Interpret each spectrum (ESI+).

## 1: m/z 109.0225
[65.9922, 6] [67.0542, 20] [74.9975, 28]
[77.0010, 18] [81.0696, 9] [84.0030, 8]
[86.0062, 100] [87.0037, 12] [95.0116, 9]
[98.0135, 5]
No formula scored well. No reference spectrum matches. RT 7.1 min.

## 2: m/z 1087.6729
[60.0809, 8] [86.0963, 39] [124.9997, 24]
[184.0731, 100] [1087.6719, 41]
Likely the lipid LPC 20:4 (C28H50NO7P, [2M+H]+). Another ion of the same compound would help confirm this. Estimated probability 0.79. RT 7.2 min.
Peak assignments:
60.0809: C3H10N+
86.0963: C5H12N+
124.9997: C2H6O4P+
184.0731: C5H15NO4P+
1087.6719: precursor

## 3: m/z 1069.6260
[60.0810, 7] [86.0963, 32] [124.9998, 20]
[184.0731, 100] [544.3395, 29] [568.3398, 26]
By mass alone: 86.0963 C5H12N+, 60.0810 C3H10N+. No formula scored well. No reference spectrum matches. RT 7.2 min.

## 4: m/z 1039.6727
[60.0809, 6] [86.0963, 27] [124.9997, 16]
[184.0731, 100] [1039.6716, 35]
Ion formula probably C52H101N2O14P2+. Class: Glycerophospholipids. Estimated probability 0.78. RT 7.2 min.
Peak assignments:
60.0809: C3H10N+
86.0963: C5H12N+
124.9997: C2H6O4P+
184.0731: C5H15NO4P+
1039.6716: precursor

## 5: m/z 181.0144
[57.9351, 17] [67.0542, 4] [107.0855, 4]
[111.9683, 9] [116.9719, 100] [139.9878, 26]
Reads as inorganic or metal-containing ion. Estimated probability 0.80. RT 7.1 min.

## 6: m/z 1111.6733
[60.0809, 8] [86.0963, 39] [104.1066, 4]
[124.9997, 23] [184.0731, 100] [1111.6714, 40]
By mass alone: 86.0963 C5H12N+, 60.0809 C3H10N+. No formula scored well. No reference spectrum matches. RT 7.2 min.

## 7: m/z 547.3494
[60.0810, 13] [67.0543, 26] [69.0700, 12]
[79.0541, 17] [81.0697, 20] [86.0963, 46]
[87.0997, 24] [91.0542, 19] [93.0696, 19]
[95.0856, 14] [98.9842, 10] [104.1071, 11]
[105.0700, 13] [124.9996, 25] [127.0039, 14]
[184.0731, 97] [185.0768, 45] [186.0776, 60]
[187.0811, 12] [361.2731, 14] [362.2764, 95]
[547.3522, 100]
By mass alone: 105.0700 C8H9+, 104.1071 C5H14NO+, 95.0856 C7H11+, 93.0696 C7H9+, 91.0542 C7H7+, 86.0963 C5H12N+, 81.0697 C6H9+, 79.0541 C6H7+, 69.0700 C5H9+, 67.0543 C5H7+, 60.0810 C3H10N+. Commonly read as 91.0542 (benzyl or tropylium), though other structures fit. No formula scored well. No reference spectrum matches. RT 7.3 min.

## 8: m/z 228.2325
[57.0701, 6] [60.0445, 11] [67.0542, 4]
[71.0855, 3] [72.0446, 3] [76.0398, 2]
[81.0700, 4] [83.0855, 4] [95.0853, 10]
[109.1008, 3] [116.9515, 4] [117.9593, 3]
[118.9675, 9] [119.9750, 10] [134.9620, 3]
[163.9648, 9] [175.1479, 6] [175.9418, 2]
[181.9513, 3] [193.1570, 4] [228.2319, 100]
The ion is C14H30NO+. A better scan would help confirm this. RT 7.1 min.

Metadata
Organism: Mus musculus
Acquired on: Q Exactive
Project: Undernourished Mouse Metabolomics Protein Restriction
